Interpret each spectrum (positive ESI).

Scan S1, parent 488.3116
mz[98.9827] = 14
mz[145.9979] = 27 C2H6NNaO3P+
mz[176.9926] = 146
mz[195.0003] = 14
mz[287.2372] = 18 C20H31O+
mz[312.3255] = 18 C20H42NO+ (loss of C3H6NaO5P)
mz[361.2695] = 46
mz[362.2755] = 22
mz[365.3010] = 17
mz[427.2545] = 52 C21H41NaO5P+ (loss of C2H7NO)
mz[428.2654] = 24
mz[445.1711] = 13
mz[445.2691] = 438 C21H43NaO6P+ (loss of C2H5N)
mz[446.2743] = 98
mz[447.2815] = 25 C21H45NaO6P+ (loss of C2H3N)
mz[461.2277] = 15
mz[479.2495] = 23
mz[480.2439] = 27
mz[485.3047] = 54
mz[485.8142] = 21
mz[486.3138] = 17
mz[488.3102] = 1000 precursor
Interpretation: Tentatively the lipid LPE O-18:1 (C23H48NO6P, [M+Na]+). (p = 0.58). RT 8.7 min.

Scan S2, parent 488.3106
mz[81.0715] = 34
mz[107.0867] = 21
mz[120.9648] = 34
mz[145.9957] = 56
mz[155.0115] = 21
mz[163.0706] = 53
mz[176.9919] = 193 C3H7NaO5P+
mz[183.0403] = 31
mz[195.0030] = 34
mz[277.1871] = 28
mz[277.2203] = 24
mz[287.2392] = 25
mz[321.1877] = 23
mz[361.2752] = 95
mz[362.2819] = 41 C19H41NO3P+ (loss of C4H7NaO3)
mz[427.2588] = 82 C21H41NaO5P+ (loss of C2H7NO)
mz[428.2616] = 22
mz[445.2670] = 591 C21H43NaO6P+ (loss of C2H5N)
mz[446.2733] = 124
mz[485.3222] = 88
mz[486.3337] = 75
mz[488.3113] = 1000 precursor
Interpretation: Tentatively the lipid LPE O-18:1 (C23H48NO6P, [M+Na]+). (p = 0.60). RT 8.7 min.

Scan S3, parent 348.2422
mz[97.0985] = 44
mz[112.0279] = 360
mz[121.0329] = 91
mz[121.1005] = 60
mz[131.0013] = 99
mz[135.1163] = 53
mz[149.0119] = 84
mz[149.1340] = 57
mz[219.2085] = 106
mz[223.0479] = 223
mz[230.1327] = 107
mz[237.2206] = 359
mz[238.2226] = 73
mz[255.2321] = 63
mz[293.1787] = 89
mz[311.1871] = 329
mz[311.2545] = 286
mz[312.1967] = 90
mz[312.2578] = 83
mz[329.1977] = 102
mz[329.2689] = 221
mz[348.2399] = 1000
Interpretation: Fragments with one fitting formula: 135.1163 C10H15+. RT 8.7 min.

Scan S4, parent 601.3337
mz[83.0890] = 19
mz[95.0857] = 21
mz[98.9826] = 29
mz[127.0378] = 17
mz[155.0085] = 85 C3H8O5P+
mz[173.0188] = 24
mz[184.0707] = 49
mz[185.0744] = 14
mz[267.2661] = 20
mz[317.0658] = 15
mz[335.0724] = 41 C9H20O11P+
mz[341.2213] = 20
mz[341.3027] = 1000 C21H41O3+
mz[342.3077] = 224
mz[343.3015] = 14
mz[367.2240] = 13
mz[421.2658] = 25
mz[429.3200] = 23
mz[565.3113] = 59 C27H50O10P+ (loss of 2 H2O)
mz[583.3197] = 172 C27H52O11P+ (loss of H2O)
mz[584.3318] = 49
mz[601.3306] = 36 precursor
Interpretation: Likely the lipid LPI 18:0 (C27H53O12P, [M+H]+). (p = 0.78). RT 8.8 min.

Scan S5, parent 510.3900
mz[86.0971] = 62 C5H12N+
mz[88.0401] = 44 C3H6NO2+
mz[104.1065] = 559 C5H14NO+
mz[105.1119] = 58
mz[125.0003] = 135 C2H6O4P+
mz[133.0844] = 67
mz[142.0225] = 59
mz[155.0114] = 65
mz[181.0253] = 63 C5H10O5P+
mz[184.0739] = 446
mz[229.0447] = 47
mz[240.0974] = 35 C8H19NO5P+
mz[249.1789] = 38
mz[293.2093] = 42
mz[339.2905] = 38
mz[375.1848] = 33
mz[475.3745] = 42
mz[494.3802] = 38
mz[495.3034] = 38
mz[507.3394] = 32
mz[508.3754] = 712
mz[510.3915] = 1000 precursor
Interpretation: The ion is C26H57NO6P+. Class: Glycerophospholipids. (p = 1.00). RT 8.8 min.

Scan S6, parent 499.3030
mz[95.0831] = 22
mz[98.9845] = 23
mz[155.0096] = 74 C3H8O5P+
mz[165.0897] = 30
mz[173.0235] = 35
mz[184.0712] = 72
mz[229.0443] = 51
mz[327.2374] = 33
mz[327.2881] = 1000 C20H39O3+ (loss of C3H9O6P)
mz[328.2914] = 161
mz[348.2481] = 30
mz[355.3158] = 34
mz[407.2591] = 42
mz[410.8152] = 22
mz[443.3487] = 24
mz[461.3684] = 35
mz[463.2776] = 142 C23H44O7P+ (loss of 2 H2O)
mz[464.2816] = 38
mz[481.2887] = 66 C23H46O8P+ (loss of H2O)
mz[482.2965] = 35
mz[496.3381] = 75
mz[497.3194] = 45
Interpretation: Tentatively the lipid LPG 17:0 (C23H47O9P, [M+H]+). (p = 0.89). RT 8.8 min.

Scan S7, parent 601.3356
mz[95.0880] = 29
mz[111.1177] = 27
mz[155.0107] = 114 C3H8O5P+
mz[184.0720] = 27
mz[250.2661] = 23
mz[261.0269] = 41
mz[267.2682] = 36
mz[285.2879] = 23
mz[286.0913] = 21
mz[327.2887] = 25
mz[335.0722] = 36
mz[341.3056] = 1000 C21H41O3+
mz[342.3059] = 194
mz[343.3087] = 39
mz[344.1922] = 22
mz[355.2288] = 22
mz[421.2755] = 36
mz[557.2134] = 25
mz[563.2897] = 22
mz[565.3113] = 64 C27H50O10P+ (loss of 2 H2O)
mz[583.3307] = 179
mz[584.3265] = 97
Interpretation: Likely the lipid LPI 18:0 (C27H53O12P, [M+H]+). (p = 0.76). RT 8.8 min.

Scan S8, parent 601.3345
mz[85.1016] = 20
mz[97.1009] = 29
mz[155.0038] = 34
mz[184.0729] = 25
mz[227.1416] = 20
mz[266.1842] = 24
mz[267.2678] = 48 C18H35O+
mz[317.0612] = 60
mz[321.2394] = 33
mz[323.2659] = 28
mz[335.0762] = 80
mz[341.3048] = 1000 C21H41O3+
mz[342.3033] = 224
mz[343.3072] = 26
mz[417.3327] = 20
mz[421.2752] = 23
mz[429.3133] = 40
mz[565.3085] = 92 C27H50O10P+ (loss of 2 H2O)
mz[566.2714] = 26
mz[583.3254] = 237 C27H52O11P+ (loss of H2O)
mz[584.3261] = 100
mz[585.3378] = 36
Interpretation: Likely the lipid LPI 18:0 (C27H53O12P, [M+H]+). (p = 0.76). RT 8.8 min.

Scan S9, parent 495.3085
mz[81.0694] = 86 C6H9+
mz[83.0872] = 62
mz[85.1027] = 66
mz[95.0854] = 64 C7H11+
mz[97.1021] = 67 C7H13+
mz[98.9848] = 186 H4O4P+
mz[155.0105] = 1000 C3H8O5P+
mz[173.0203] = 506 C3H10O6P+
mz[211.0336] = 69
mz[229.0460] = 466 C6H14O7P+
mz[240.2844] = 46
mz[247.0530] = 120
mz[323.3053] = 54
mz[327.2899] = 430 C20H39O3+ (loss of C4H9O5P)
mz[355.3235] = 58
mz[449.2949] = 73
mz[451.3042] = 51
mz[463.2798] = 106 C23H44O7P+ (loss of CH4O)
mz[476.3412] = 85
mz[492.3347] = 99
mz[493.3561] = 83
mz[495.3061] = 591 precursor
Interpretation: Likely the lipid LPG O-18:2 (C24H47O8P, [M+H]+). (p = 0.70). RT 8.8 min.

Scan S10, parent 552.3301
mz[88.0393] = 137 C3H6NO2+
mz[104.1067] = 265 C5H14NO+
mz[106.0510] = 214 C3H8NO3+
mz[123.1139] = 59
mz[173.0199] = 84 C3H10O6P+
mz[175.1495] = 68
mz[184.0722] = 820 C5H15NO4P+
mz[223.0627] = 75
mz[242.0404] = 63 C6H13NO7P+
mz[249.1792] = 73
mz[293.2824] = 99 C20H37O+
mz[334.3086] = 56 C22H40NO+
mz[367.3207] = 822 C23H43O3+ (loss of C3H8NO6P)
mz[368.3249] = 141
mz[371.0992] = 67
mz[447.2838] = 172 C23H44O6P+ (loss of C3H7NO3)
mz[532.3848] = 76
mz[534.3176] = 253 C26H49NO8P+ (loss of H2O)
mz[549.2893] = 91
mz[550.3040] = 72
mz[550.3879] = 1000
mz[552.3320] = 471 precursor
Interpretation: The ion is C26H51NO9P+. Class: Glycerophospholipids. (p = 0.99). RT 8.8 min.

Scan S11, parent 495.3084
mz[81.0706] = 118 C6H9+
mz[83.0869] = 47
mz[98.9850] = 300 H4O4P+
mz[109.1022] = 62 C8H13+
mz[111.1157] = 46 C8H15+
mz[135.1107] = 50
mz[155.0093] = 1000 C3H8O5P+
mz[173.0216] = 360
mz[229.0459] = 603 C6H14O7P+
mz[230.0500] = 142
mz[245.0398] = 45
mz[247.0597] = 207
mz[320.3314] = 183
mz[327.2874] = 285 C20H39O3+ (loss of C4H9O5P)
mz[338.3378] = 98
mz[355.3181] = 123 C22H43O3+ (loss of C2H5O5P)
mz[451.3170] = 98 C23H48O6P+ (loss of CO2)
mz[474.3330] = 61
mz[475.3438] = 52
mz[492.3407] = 416
mz[493.3503] = 206
mz[495.3058] = 807 precursor
Interpretation: Likely the lipid LPG O-18:2 (C24H47O8P, [M+H]+). (p = 0.70). RT 8.8 min.

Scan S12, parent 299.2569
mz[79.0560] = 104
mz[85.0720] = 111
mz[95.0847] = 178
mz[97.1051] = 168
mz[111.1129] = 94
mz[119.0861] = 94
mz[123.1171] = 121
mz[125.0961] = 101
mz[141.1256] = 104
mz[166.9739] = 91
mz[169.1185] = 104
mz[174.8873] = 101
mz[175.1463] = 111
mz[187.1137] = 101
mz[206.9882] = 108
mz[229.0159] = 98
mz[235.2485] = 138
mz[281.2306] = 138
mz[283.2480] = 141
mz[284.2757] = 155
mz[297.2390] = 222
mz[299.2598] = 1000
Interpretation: Ion formula probably C18H35O3+. Some main peaks are unassigned, so the spectrum may be mixed. RT 8.8 min.

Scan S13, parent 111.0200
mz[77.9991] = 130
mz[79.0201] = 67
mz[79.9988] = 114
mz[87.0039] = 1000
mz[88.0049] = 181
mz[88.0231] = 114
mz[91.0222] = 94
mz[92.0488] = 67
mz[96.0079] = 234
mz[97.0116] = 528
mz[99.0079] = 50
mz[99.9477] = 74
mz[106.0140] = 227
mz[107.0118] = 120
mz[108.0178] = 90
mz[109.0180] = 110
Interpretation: Fragments with one fitting formula: 96.0079 C4H2NO2+. RT 8.8 min.

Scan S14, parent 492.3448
mz[81.0706] = 19 C6H9+
mz[95.0870] = 27
mz[97.1005] = 25 C7H13+
mz[98.9840] = 87 H4O4P+
mz[109.1006] = 22 C8H13+
mz[121.0995] = 25 C9H13+
mz[123.1143] = 24
mz[155.0102] = 424 C3H8O5P+
mz[173.0208] = 87 C3H10O6P+
mz[198.0475] = 22
mz[229.0451] = 105
mz[247.0547] = 31
mz[320.3304] = 261 C22H42N+ (loss of C3H9O6P)
mz[321.3347] = 68
mz[322.3354] = 22
mz[338.3363] = 101
mz[355.3192] = 65 C22H43O3+ (loss of C3H8NO3P)
mz[418.3120] = 35
mz[451.3202] = 19 C23H48O6P+ (loss of C2H3N)
mz[472.3903] = 22
mz[490.3521] = 20
mz[492.3448] = 1000 precursor
Interpretation: Ion C25H51NO6P+, likely [M+H]+ of C25H50NO6P; structure open. (p = 0.74). RT 8.8 min.

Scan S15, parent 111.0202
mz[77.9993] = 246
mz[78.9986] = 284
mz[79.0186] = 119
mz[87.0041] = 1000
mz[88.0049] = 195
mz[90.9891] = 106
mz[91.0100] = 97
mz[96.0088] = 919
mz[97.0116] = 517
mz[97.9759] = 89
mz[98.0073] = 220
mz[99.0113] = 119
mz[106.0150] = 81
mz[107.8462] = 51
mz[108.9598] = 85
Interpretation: Fragments with one fitting formula: 96.0088 C4H2NO2+. RT 8.8 min.

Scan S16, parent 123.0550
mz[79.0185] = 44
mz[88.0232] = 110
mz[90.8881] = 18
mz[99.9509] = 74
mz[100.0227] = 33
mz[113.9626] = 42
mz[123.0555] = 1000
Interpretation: Ion C6H7N2O+, likely [M+H]+ of C6H6N2O; structure open. RT 8.8 min.

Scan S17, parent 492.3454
mz[95.0856] = 18 C7H11+
mz[97.1003] = 22 C7H13+
mz[98.9838] = 45 H4O4P+
mz[135.1067] = 14
mz[142.0303] = 23
mz[155.0101] = 231 C3H8O5P+
mz[171.0048] = 13 C3H8O6P+
mz[173.0203] = 117 C3H10O6P+
mz[229.0465] = 130
mz[247.0599] = 53
mz[320.3305] = 199 C22H42N+ (loss of C3H9O6P)
mz[321.3322] = 38
mz[338.3416] = 31 C22H44NO+ (loss of C3H7O5P)
mz[351.2495] = 23
mz[355.3174] = 126 C22H43O3+ (loss of C3H8NO3P)
mz[418.3046] = 19 C22H45NO4P+ (loss of C3H6O2)
mz[449.3014] = 14 C23H46O6P+ (loss of C2H5N)
mz[474.3338] = 57 C25H49NO5P+ (loss of H2O)
mz[475.3418] = 16
mz[478.3264] = 34 C24H49NO6P+ (loss of CH2)
mz[489.3477] = 14
mz[492.3450] = 1000 precursor
Interpretation: Tentatively the lipid LPE O-20:2 (C25H50NO6P, [M+H]+). A better scan would help confirm this. (p = 0.54). RT 8.8 min.

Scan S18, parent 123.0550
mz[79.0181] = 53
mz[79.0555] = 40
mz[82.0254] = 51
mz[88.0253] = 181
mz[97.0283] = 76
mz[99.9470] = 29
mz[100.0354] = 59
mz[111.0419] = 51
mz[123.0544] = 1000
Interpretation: Ion formula probably C6H7N2O+. A better scan would help confirm this. RT 8.8 min.

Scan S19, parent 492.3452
mz[83.0849] = 48 C6H11+
mz[95.0860] = 80 C7H11+
mz[97.1034] = 58
mz[98.9855] = 147
mz[111.1162] = 37 C8H15+
mz[155.0097] = 678 C3H8O5P+
mz[173.0210] = 190 C3H10O6P+
mz[184.0753] = 43 C12H10NO+
mz[189.0146] = 31
mz[229.0455] = 215
mz[247.0569] = 69
mz[320.3292] = 275 C22H42N+ (loss of C3H9O6P)
mz[321.3334] = 92
mz[324.3254] = 47 C21H42NO+ (loss of C4H9O5P)
mz[338.3418] = 147 C22H44NO+ (loss of C3H7O5P)
mz[351.2510] = 29
mz[355.3193] = 152 C22H43O3+ (loss of C3H8NO3P)
mz[418.3083] = 77 C22H45NO4P+ (loss of C3H6O2)
mz[474.3344] = 99 C25H49NO5P+ (loss of H2O)
mz[478.3264] = 32 C24H49NO6P+ (loss of CH2)
mz[489.3310] = 44
mz[492.3458] = 1000 precursor
Interpretation: Ion C25H51NO6P+, likely [M+H]+ of C25H50NO6P; structure open. Class: Glycerophospholipids. A better scan would help confirm this. (p = 0.78). RT 8.9 min.

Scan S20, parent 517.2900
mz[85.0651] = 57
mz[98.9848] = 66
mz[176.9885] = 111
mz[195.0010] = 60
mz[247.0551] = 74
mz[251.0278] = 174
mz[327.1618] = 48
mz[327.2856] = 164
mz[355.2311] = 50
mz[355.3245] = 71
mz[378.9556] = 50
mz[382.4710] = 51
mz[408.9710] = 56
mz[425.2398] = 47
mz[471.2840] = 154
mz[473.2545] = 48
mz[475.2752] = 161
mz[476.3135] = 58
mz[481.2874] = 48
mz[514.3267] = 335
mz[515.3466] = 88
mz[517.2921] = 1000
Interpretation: Ion formula probably C24H47NaO8P+. A better scan would help confirm this. RT 8.9 min.

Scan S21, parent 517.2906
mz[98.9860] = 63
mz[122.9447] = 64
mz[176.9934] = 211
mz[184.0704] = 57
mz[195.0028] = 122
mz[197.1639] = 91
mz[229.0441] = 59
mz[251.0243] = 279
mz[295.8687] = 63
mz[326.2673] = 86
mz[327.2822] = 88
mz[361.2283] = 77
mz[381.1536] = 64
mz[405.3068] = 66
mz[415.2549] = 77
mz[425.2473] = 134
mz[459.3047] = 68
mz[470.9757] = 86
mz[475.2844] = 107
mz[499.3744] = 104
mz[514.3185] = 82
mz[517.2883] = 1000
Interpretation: Ion formula probably C24H47NaO8P+. A better scan would help confirm this. RT 8.9 min.

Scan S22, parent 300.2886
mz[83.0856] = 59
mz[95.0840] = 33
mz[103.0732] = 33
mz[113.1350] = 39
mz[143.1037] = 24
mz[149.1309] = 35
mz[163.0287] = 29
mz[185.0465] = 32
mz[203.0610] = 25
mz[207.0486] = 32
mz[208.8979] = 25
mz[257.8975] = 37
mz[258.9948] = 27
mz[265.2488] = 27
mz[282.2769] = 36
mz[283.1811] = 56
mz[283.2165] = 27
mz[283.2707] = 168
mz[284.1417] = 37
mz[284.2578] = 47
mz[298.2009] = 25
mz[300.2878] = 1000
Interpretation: Ion formula probably C18H38NO2+. RT 8.9 min.

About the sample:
Sample origin: Mus musculus
MS platform: maXis
Study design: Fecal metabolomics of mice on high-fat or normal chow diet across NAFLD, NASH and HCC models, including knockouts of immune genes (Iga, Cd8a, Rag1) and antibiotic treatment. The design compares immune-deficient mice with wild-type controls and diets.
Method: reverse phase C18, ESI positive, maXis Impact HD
Time: 6 months
Extract: ethanol-water (9:1)
Material: feces
Strain: C57Bl/6
Treatment: high-fat diet
Health: NASH, obesity
Antibiotics: none
Genotype: wild type
Study: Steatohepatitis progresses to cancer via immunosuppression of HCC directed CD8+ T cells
